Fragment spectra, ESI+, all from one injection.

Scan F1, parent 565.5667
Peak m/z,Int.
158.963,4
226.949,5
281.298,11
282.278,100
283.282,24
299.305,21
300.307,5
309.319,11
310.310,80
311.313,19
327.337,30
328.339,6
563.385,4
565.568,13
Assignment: Best ion formula, uncertain: C36H73N2O2+. This spectrum alone may not be enough to confirm it. It comes off at 12.8 min.
Candidates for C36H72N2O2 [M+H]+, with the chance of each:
- N-[2-(hexadecanoylamino)ethyl]octadecanamide, CCCCCCCCCCCCCCCCCC(=O)NCCNC(=O)CCCCCCCCCCCCCCC 33%
- none of these 67%

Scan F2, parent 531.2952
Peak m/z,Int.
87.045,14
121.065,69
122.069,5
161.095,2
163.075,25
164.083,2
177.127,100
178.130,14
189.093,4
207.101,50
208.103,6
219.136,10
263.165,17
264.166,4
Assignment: Likely Cc1cc(CCC(=O)OCCOCCOCCOC(=O)CCc2cc(C)c(O)c(C(C)(C)C)c2)ccc1O (C30H42O8, [M+H]+). Class: Benzene and substituted derivatives. It comes off at 7.8 min.
Candidates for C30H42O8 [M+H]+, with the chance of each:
- Cc1cc(CCC(=O)OCCOCCOCCOC(=O)CCc2cc(C)c(O)c(C(C)(C)C)c2)ccc1O 70%
- none of these 30%

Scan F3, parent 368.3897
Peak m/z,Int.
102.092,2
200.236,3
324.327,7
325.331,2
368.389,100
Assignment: Peaks explained: 324.327 C21H42NO+, 102.092 C5H12NO+. Best ion formula, uncertain: C24H50NO+. It comes off at 10.7 min.

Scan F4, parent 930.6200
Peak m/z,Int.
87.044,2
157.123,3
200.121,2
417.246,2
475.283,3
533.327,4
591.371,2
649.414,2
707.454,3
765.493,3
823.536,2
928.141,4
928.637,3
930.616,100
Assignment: By mass alone: 157.123 C9H17O2+, 87.044 C4H7O2+. Formula: undetermined. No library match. It comes off at 10.5 min.

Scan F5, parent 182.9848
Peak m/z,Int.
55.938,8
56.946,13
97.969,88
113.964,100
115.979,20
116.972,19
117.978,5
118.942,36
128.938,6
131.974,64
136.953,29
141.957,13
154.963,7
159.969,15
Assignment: Reads as inorganic or metal-containing ion. It comes off at 13.4 min.

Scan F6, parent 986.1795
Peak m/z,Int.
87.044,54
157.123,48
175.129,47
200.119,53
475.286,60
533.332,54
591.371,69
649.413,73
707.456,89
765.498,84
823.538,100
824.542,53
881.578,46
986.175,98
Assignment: By mass alone: 87.044 C4H7O2+. Formula: undetermined. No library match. It comes off at 10.8 min.

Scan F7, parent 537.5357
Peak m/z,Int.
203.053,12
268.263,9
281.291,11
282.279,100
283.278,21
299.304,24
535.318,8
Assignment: Assigned ions: 299.304 C18H39N2O+, 282.279 C18H36NO+, 268.263 C17H34NO+. [M+H]+ of C34H68N2O2; a weak lead is N-[2-(hexadecanoylamino)ethyl]hexadecanamide, CCCCCCCCCCCCCCCC(=O)NCCNC(=O)CCCCCCCCCCCCCCC or something close to it. Class: Fatty Acyls. It comes off at 11.1 min.
Candidates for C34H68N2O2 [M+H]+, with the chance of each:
- N-[2-(hexadecanoylamino)ethyl]hexadecanamide, CCCCCCCCCCCCCCCC(=O)NCCNC(=O)CCCCCCCCCCCCCCC 67%
- none of these 33%

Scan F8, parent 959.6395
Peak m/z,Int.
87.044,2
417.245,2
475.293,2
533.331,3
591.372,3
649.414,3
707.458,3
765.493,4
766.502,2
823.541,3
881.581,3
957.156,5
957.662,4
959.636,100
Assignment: By mass alone: 87.044 C4H7O2+. Formula: undetermined. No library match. It comes off at 10.6 min.

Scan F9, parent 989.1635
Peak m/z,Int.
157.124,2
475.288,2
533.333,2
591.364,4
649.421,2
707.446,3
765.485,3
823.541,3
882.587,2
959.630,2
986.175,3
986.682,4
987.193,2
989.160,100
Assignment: Formula: undetermined. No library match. It comes off at 10.7 min.

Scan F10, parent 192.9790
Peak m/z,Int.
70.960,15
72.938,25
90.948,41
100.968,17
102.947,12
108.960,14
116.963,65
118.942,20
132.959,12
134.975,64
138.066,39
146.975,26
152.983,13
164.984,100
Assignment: Reads as inorganic or metal-containing ion. It comes off at 13.3 min.

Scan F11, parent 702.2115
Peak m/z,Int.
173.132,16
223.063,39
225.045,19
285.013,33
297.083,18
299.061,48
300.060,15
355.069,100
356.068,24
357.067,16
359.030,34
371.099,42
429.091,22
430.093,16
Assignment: Reads as siloxane background ion. It comes off at 9.8 min.

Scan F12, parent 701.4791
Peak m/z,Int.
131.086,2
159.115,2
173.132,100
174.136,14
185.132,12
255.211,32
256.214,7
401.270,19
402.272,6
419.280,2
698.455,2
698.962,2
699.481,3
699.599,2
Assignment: Fragment formulas: 255.211 C19H27+, 173.132 C13H17+. Likely formula C45H64O6 ([M+H]+, ion C45H65O6+). It comes off at 9.8 min.
Candidates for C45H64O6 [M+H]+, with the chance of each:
- CC(C)c1ccc2c(c1)CCC1C(C)(C(=O)OCC(CO)(CO)COC(=O)C3(C)CCCC4(C)c5ccc(C(C)C)cc5CCC34)CCCC21C 49%
- CC(C)c1ccc2c(c1)CCC1CC(C)(C(=O)OCC(CO)(CO)COC(=O)C3(C)CCC4(C)c5ccc(C(C)C)cc5CCC4C3)CCC21C 8%
- CC(C)c1ccc2c(c1)CCC1C(C)C(C(=O)OCC(CO)(CO)COC(=O)C3(C)CCCC4(C)c5ccc(C(C)C)cc5CCC34)CCC21C 4%
- none of these 39%

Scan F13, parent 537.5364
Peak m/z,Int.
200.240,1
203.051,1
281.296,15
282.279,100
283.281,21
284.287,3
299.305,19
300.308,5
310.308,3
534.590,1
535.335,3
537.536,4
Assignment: Main product ions: 299.305 C18H39N2O+, 282.279 C18H36NO+. [M+H]+ of C34H68N2O2; a weak lead is N-[2-(hexadecanoylamino)ethyl]hexadecanamide, CCCCCCCCCCCCCCCC(=O)NCCNC(=O)CCCCCCCCCCCCCCC or something close to it. Class: Fatty Acyls. It comes off at 11.4 min.
Candidates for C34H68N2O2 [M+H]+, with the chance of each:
- N-[2-(hexadecanoylamino)ethyl]hexadecanamide, CCCCCCCCCCCCCCCC(=O)NCCNC(=O)CCCCCCCCCCCCCCC 68%
- none of these 32%

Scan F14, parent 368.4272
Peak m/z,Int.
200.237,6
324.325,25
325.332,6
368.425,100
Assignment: Best ion formula, uncertain: C25H54N+. It comes off at 12.5 min.

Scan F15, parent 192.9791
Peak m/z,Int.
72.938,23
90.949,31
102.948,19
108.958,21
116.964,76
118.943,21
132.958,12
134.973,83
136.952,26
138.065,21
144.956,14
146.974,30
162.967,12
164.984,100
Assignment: Reads as inorganic or metal-containing ion. It comes off at 13.4 min.

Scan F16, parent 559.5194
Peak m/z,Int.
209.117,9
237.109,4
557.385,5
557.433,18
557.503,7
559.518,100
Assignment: The ion is C34H68N2NaO2+. Another ion of the same compound would help confirm this. It comes off at 11.1 min.

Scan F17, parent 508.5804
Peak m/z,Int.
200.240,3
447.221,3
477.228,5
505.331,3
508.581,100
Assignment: The ion is C35H74N+. A better scan would help confirm this. It comes off at 11.6 min.

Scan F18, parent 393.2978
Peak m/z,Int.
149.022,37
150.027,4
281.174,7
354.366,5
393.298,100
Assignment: [M+Na]+ of C22H42O4; a weak lead is Di(2-ethylhexyl) adipate, CCCCC(CC)COC(=O)CCCCC(=O)OCC(CC)CCCC or something close to it. It comes off at 9.4 min.
Candidates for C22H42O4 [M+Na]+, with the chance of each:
- Di(2-ethylhexyl) adipate, CCCCC(CC)COC(=O)CCCCC(=O)OCC(CC)CCCC 48%
- Dioctyl adipate, CCCCCCCCOC(=O)CCCCC(=O)OCCCCCCCC 10%
- none of these 42%

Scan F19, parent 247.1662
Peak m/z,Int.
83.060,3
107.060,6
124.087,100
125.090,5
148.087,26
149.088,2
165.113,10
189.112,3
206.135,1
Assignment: Best ion formula, uncertain: C12H19N6+. It comes off at 13.2 min.

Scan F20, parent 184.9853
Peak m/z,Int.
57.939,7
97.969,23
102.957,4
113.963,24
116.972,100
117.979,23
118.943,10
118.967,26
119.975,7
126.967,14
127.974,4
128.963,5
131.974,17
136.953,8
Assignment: Reads as inorganic or metal-containing ion. It comes off at 13.3 min.

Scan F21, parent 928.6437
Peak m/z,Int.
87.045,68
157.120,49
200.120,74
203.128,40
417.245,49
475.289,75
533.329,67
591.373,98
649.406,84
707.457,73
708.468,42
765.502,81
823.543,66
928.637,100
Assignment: By mass alone: 87.045 C4H7O2+. Formula: undetermined. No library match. It comes off at 10.4 min.

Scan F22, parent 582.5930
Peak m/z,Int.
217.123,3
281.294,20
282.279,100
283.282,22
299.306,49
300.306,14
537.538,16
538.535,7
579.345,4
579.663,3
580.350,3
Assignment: [M+NH4]+ of C36H72N2O2; probably N-[2-(hexadecanoylamino)ethyl]octadecanamide, CCCCCCCCCCCCCCCCCC(=O)NCCNC(=O)CCCCCCCCCCCCCCC or a near isomer. It comes off at 11.6 min.
Candidates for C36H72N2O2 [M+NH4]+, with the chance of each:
- N-[2-(hexadecanoylamino)ethyl]octadecanamide, CCCCCCCCCCCCCCCCCC(=O)NCCNC(=O)CCCCCCCCCCCCCCC 71%
- none of these 29%

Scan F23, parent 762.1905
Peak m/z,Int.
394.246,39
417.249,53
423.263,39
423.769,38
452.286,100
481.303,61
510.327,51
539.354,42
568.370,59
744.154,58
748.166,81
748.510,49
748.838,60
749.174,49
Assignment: Formula: undetermined. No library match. It comes off at 11.6 min.

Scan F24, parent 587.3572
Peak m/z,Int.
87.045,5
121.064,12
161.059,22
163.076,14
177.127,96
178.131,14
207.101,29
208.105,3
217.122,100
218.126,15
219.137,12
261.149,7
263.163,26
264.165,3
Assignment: [M+H]+ of C34H50O8; a weak lead is Cc1cc(CCC(=O)OCCOCCOCCOC(=O)CCc2cc(C)c(O)c(C(C)(C)C)c2)cc(C(C)(C)C)c1O or something close to it. Another ion of the same compound would help confirm this. It comes off at 7.9 min.

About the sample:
Instrument: maXis
Run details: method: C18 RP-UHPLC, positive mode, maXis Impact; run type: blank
Study: GFOP - Food - Plate8 normalLQ
